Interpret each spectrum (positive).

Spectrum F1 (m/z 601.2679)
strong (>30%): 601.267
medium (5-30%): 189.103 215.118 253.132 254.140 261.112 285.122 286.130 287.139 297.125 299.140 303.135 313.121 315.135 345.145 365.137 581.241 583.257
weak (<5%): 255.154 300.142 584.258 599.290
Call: Best ion formula, uncertain: C33H37N4O7+. tR 5.0 min.
Assigned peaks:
m/z 189.103 C11H13N2O+
m/z 215.118 C13H15N2O+
m/z 254.140 C13H20NO4+
m/z 255.154 C9H23N2O6+
m/z 286.130 C13H20NO6+
m/z 297.125 C17H17N2O3+
m/z 299.140 C17H19N2O3+
m/z 303.135 C16H19N2O4+
m/z 315.135 C17H19N2O4+
m/z 583.257 C33H35N4O6+ loss of H2O
m/z 601.267 precursor

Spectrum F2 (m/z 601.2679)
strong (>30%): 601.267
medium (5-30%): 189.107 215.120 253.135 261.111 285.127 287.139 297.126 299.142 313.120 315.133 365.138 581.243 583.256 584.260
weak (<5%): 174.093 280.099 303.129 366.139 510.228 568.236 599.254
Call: Best ion formula, uncertain: C33H37N4O7+. tR 5.0 min.
Assigned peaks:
m/z 174.093 C11H12NO+
m/z 215.120 C13H15N2O+
m/z 253.135 C16H17N2O+
m/z 280.099 C17H14NO3+
m/z 303.129 C11H19N4O6+
m/z 313.120 C17H17N2O4+
m/z 583.256 C33H35N4O6+ loss of H2O
m/z 601.267 precursor

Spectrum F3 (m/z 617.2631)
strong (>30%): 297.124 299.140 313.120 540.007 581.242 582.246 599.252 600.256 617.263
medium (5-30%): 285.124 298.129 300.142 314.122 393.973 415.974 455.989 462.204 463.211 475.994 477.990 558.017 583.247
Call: Best ion formula, uncertain: C33H37N4O8+. tR 5.1 min.
Assigned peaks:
m/z 285.124 C16H17N2O3+
m/z 299.140 C17H19N2O3+
m/z 313.120 C17H17N2O4+
m/z 581.242 C33H33N4O6+ loss of 2 H2O
m/z 599.252 C33H35N4O7+ loss of H2O
m/z 617.263 precursor

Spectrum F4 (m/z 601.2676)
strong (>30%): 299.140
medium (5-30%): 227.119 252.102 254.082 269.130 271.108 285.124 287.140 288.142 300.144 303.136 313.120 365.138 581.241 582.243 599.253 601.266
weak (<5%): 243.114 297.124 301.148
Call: Best ion formula, uncertain: C33H37N4O7+. Likely class: Tetrapyrroles and derivatives. tR 5.1 min.
Possible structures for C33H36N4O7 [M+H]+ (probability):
C=CC1=C(C)C(=Cc2[nH]c(Cc3[nH]c(C=C4NC(=O)C(C)=C4C=C)c(C)c3CCC(=O)O)c(CCC(=O)O)c2C)[NH+]([O-])C1=O: 10%
C=CC1=C(C)C(=Cc2[nH]c(Cc3[nH]c(C=C4NC(=O)C(C)=C4C4CO4)c(C)c3CCC(=O)O)c(CCC(=O)O)c2C)NC1=O (in silico): 7%
C=CC1=C(C)C(=O)NC1=Cc1[nH]c(Cc2[nH]c(C=C3NC(=O)C(C4CO4)=C3C)c(C)c2CCC(=O)O)c(CCC(=O)O)c1C (in silico): 3%
not listed: 80%
Assigned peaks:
m/z 227.119 C14H15N2O+
m/z 243.114 C14H15N2O2+
m/z 252.102 C16H14NO2+
m/z 254.082 C15H12NO3+
m/z 269.130 C16H17N2O2+
m/z 271.108 C15H15N2O3+
m/z 285.124 C16H17N2O3+
m/z 287.140 C16H19N2O3+
m/z 299.140 C17H19N2O3+
m/z 303.136 C16H19N2O4+
m/z 313.120 C17H17N2O4+
m/z 601.266 precursor

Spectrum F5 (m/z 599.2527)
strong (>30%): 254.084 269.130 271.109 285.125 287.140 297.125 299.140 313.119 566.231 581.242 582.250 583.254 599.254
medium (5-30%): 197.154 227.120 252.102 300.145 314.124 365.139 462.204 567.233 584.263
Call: Ion C33H35N4O7+, likely [M+H]+ of C33H34N4O7; structure open. Likely class: Tetrapyrroles and derivatives. tR 5.2 min.
Possible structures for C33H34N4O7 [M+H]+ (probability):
C=CC1=C(C)C(=Cc2[nH]c(C(=O)c3[nH]c(C=C4NC(=O)C(C)=C4C=C)c(C)c3CCC(=O)O)c(CCC(=O)O)c2C)NC1=O: 25%
not listed: 75%
Assigned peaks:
m/z 197.154 C12H21O2+
m/z 227.120 C14H15N2O+
m/z 269.130 C16H17N2O2+
m/z 271.109 C15H15N2O3+
m/z 285.125 C16H17N2O3+
m/z 287.140 C16H19N2O3+
m/z 297.125 C17H17N2O3+
m/z 299.140 C17H19N2O3+
m/z 313.119 C17H17N2O4+
m/z 581.242 C33H33N4O6+ loss of H2O
m/z 599.254 precursor

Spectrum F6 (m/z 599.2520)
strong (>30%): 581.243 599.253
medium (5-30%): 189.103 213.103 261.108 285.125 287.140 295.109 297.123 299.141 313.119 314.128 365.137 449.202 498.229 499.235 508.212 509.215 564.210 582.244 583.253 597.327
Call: Best ion formula, uncertain: C33H35N4O7+. tR 5.3 min.
Assigned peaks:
m/z 189.103 C11H13N2O+
m/z 213.103 C13H13N2O+
m/z 261.108 C10H17N2O6+
m/z 285.125 C16H17N2O3+
m/z 287.140 C16H19N2O3+
m/z 295.109 C17H15N2O3+
m/z 313.119 C17H17N2O4+
m/z 499.235 C29H31N4O4+
m/z 509.215 C30H29N4O4+ loss of C3H6O3
m/z 564.210 C33H30N3O6+ loss of H2O + NH3
m/z 581.243 C33H33N4O6+ loss of H2O
m/z 599.253 precursor

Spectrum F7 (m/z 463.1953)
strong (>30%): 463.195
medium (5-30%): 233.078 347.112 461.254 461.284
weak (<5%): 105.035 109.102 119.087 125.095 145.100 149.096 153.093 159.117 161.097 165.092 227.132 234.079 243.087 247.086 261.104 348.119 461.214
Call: Ion C22H32NaO9+, likely [M+Na]+ of C22H32O9; structure open. This scan alone may not settle the call. tR 5.4 min.
Assigned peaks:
m/z 105.035 C7H5O+
m/z 109.102 C8H13+
m/z 119.087 C9H11+
m/z 149.096 C10H13O+
m/z 153.093 C9H13O2+
m/z 161.097 C11H13O+
m/z 165.092 C10H13O2+
m/z 233.078 C11H14NaO4+
m/z 347.112 C16H20NaO7+
m/z 463.195 precursor

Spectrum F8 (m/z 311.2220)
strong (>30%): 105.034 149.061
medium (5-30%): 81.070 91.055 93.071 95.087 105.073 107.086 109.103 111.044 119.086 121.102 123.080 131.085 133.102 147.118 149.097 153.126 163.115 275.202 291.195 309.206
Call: Best ion formula, uncertain: C18H31O4+. tR 5.6 min.
Assigned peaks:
m/z 81.070 C6H9+
m/z 91.055 C7H7+
m/z 93.071 C7H9+
m/z 95.087 C7H11+
m/z 105.034 C7H5O+
m/z 107.086 C8H11+
m/z 109.103 C8H13+
m/z 111.044 C6H7O2+
m/z 119.086 C9H11+
m/z 121.102 C9H13+
m/z 123.080 C8H11O+
m/z 131.085 C10H11+
m/z 133.102 C10H13+
m/z 147.118 C11H15+
m/z 149.061 C9H9O2+
m/z 149.097 C10H13O+
m/z 275.202 C18H27O2+ loss of 2 H2O

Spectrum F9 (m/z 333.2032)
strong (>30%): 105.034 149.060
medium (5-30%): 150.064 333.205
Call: Best ion formula, uncertain: C20H29O4+. This scan alone may not settle the call. tR 5.6 min.
Assigned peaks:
m/z 105.034 C7H5O+
m/z 149.060 C9H9O2+

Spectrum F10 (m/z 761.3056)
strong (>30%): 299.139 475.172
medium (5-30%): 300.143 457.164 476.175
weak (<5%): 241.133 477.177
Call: Best ion formula, uncertain: C39H45N4O12+. tR 5.6 min.
Possible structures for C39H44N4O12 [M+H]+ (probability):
Bilirubin glucuronide, C=CC1=C(C)C(=Cc2[nH]c(Cc3[nH]c(C=C4NC(=O)C(C)=C4C=C)c(C)c3CCC(=O)O)c(CCC(=O)OC3OC(C(=O)O)C(O)C(O)C3O)c2C)NC1=O: 30%
mono(glucosyluronic acid)bilirubin, C=CC1=C(C)C(=Cc2[nH]c(Cc3[nH]c(C=C4NC(=O)C(C)=C4C=C)c(C)c3CCC(=O)OC3OC(C(=O)O)C(O)C(O)C3O)c(CCC(=O)O)c2C)NC1=O: 12%
C=CC1=C(C)C(=Cc2[nH]c(Cc3[nH]c(C=C4NC(=O)C(C)=C4C=C)c(C)c3CCC(=O)O)c(CCC(=O)OC3C(O)OC(C(=O)O)C(O)C3O)c2C)NC1=O: 8%
not listed: 50%
Assigned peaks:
m/z 241.133 C15H17N2O+

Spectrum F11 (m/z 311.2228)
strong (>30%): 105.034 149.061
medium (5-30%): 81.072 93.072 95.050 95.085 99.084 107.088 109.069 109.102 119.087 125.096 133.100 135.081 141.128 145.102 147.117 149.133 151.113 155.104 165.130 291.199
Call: Best ion formula, uncertain: C18H31O4+. tR 5.6 min.
Assigned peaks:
m/z 95.050 C6H7O+
m/z 95.085 C7H11+
m/z 105.034 C7H5O+
m/z 109.102 C8H13+
m/z 119.087 C9H11+
m/z 125.096 C8H13O+
m/z 133.100 C10H13+
m/z 135.081 C9H11O+
m/z 141.128 C9H17O+
m/z 145.102 C11H13+
m/z 147.117 C11H15+
m/z 149.061 C9H9O2+
m/z 149.133 C11H17+
m/z 151.113 C10H15O+
m/z 165.130 C11H17O+

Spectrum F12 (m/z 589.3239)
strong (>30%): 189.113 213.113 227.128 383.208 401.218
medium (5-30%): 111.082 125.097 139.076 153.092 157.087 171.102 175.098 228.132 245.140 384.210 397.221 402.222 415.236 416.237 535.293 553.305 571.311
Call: Best ion formula, uncertain: C29H49O12+. tR 5.6 min.
Assigned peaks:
m/z 111.082 C7H11O+
m/z 125.097 C8H13O+
m/z 139.076 C8H11O2+
m/z 153.092 C9H13O2+
m/z 157.087 C8H13O3+
m/z 171.102 C9H15O3+
m/z 175.098 C8H15O4+
m/z 189.113 C9H17O4+
m/z 213.113 C11H17O4+
m/z 227.128 C12H19O4+
m/z 245.140 C12H21O5+
m/z 383.208 C20H31O7+
m/z 397.221 C21H33O7+
m/z 401.218 C20H33O8+
m/z 415.236 C21H35O8+
m/z 535.293 C29H43O9+ loss of 3 H2O
m/z 553.305 C29H45O10+ loss of 2 H2O
m/z 571.311 C29H47O11+ loss of H2O

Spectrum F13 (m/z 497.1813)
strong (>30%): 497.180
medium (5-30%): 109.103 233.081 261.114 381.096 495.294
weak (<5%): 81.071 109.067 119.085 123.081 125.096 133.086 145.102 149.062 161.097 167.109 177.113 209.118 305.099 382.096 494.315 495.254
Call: Best ion formula, uncertain: C25H30NaO9+. This scan alone may not settle the call. tR 5.6 min.
Assigned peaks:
m/z 81.071 C6H9+
m/z 109.067 C7H9O+
m/z 109.103 C8H13+
m/z 123.081 C8H11O+
m/z 125.096 C8H13O+
m/z 133.086 C6H13O3+
m/z 145.102 C11H13+
m/z 149.062 C9H9O2+
m/z 161.097 C11H13O+
m/z 177.113 C8H17O4+
m/z 305.099 C14H18NaO6+
m/z 381.096 C19H18NaO7+
m/z 497.180 precursor

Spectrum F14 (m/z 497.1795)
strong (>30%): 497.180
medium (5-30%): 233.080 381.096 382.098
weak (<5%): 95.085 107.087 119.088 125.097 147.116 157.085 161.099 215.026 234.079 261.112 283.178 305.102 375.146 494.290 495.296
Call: Ion C25H30NaO9+, likely [M+Na]+ of C25H30O9; structure open. Likely class: Benzene and substituted derivatives. tR 5.7 min.
Assigned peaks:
m/z 107.087 C8H11+
m/z 119.088 C9H11+
m/z 125.097 C8H13O+
m/z 161.099 C11H13O+
m/z 381.096 C19H18NaO7+
m/z 497.180 precursor

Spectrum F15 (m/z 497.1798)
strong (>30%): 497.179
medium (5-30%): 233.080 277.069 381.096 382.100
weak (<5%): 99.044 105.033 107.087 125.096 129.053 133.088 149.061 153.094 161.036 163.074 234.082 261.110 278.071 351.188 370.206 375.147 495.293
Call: Ion C25H30NaO9+, likely [M+Na]+ of C25H30O9; structure open. Likely class: Benzene and substituted derivatives. tR 5.7 min.
Assigned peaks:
m/z 99.044 C5H7O2+
m/z 107.087 C8H11+
m/z 129.053 C4H10NaO3+
m/z 133.088 C6H13O3+
m/z 149.061 C9H9O2+
m/z 163.074 C8H12NaO2+
m/z 261.110 C13H18NaO4+
m/z 381.096 C19H18NaO7+
m/z 497.179 precursor

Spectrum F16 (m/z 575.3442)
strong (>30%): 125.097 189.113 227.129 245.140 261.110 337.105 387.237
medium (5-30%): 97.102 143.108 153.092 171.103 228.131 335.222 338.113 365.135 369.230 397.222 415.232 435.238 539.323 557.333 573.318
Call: Best ion formula, uncertain: C29H51O11+. tR 5.8 min.
Assigned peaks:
m/z 97.102 C7H13+
m/z 125.097 C8H13O+
m/z 143.108 C8H15O2+
m/z 153.092 C9H13O2+
m/z 171.103 C9H15O3+
m/z 189.113 C9H17O4+
m/z 227.129 C12H19O4+
m/z 245.140 C12H21O5+
m/z 335.222 C20H31O4+
m/z 369.230 C20H33O6+
m/z 387.237 C20H35O7+
m/z 397.222 C21H33O7+
m/z 415.232 C21H35O8+
m/z 539.323 C29H47O9+ loss of 2 H2O
m/z 557.333 C29H49O10+ loss of H2O

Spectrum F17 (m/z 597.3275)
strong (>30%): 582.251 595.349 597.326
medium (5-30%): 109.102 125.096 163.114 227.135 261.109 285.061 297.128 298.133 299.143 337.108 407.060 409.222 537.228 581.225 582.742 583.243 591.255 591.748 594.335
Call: Composition C29H50NaO11+; not identified further. This scan alone may not settle the call. tR 5.8 min.

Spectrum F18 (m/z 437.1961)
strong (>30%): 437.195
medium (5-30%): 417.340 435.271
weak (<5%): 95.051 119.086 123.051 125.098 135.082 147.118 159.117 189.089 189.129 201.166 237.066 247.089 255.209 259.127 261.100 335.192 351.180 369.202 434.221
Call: Best ion formula, uncertain: C24H30NaO6+. This scan alone may not settle the call. tR 5.8 min.

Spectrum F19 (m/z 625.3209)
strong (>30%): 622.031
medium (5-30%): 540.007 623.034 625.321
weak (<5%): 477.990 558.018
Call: Best ion formula, uncertain: C30H50NaO12+. This scan alone may not settle the call. Much of the strong signal is not assigned to this ion. tR 5.9 min.

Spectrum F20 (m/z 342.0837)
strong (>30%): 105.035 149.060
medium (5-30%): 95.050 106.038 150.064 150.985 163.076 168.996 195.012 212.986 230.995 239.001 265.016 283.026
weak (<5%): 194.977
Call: Reads as calcium adduct ion (CaC17H19N2OCl+). tR 6.0 min.

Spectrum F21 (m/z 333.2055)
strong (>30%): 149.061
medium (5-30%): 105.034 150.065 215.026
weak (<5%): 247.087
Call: Ion C18H30NaO4+, likely [M+Na]+ of C18H30O4; structure open. This ion alone may not settle the call. tR 6.3 min.
Assigned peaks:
m/z 105.034 C7H5O+
m/z 149.061 C9H9O2+

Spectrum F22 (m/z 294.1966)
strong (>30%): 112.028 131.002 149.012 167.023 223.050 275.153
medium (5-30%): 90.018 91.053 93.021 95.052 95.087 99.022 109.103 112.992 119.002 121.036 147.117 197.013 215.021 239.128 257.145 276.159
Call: Low-mass fragments fit 109.103 C8H13+, 95.087 C7H11+. Formula: undetermined. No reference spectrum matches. tR 6.4 min.

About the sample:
Source: Homo sapiens
Acquired on: maXis
Preparation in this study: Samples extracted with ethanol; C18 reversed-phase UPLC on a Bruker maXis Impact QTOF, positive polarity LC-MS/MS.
Material: feces
Method: C18 RP-UPLC maXis Impact positive mode
Clinical group: healthy late preterm infant
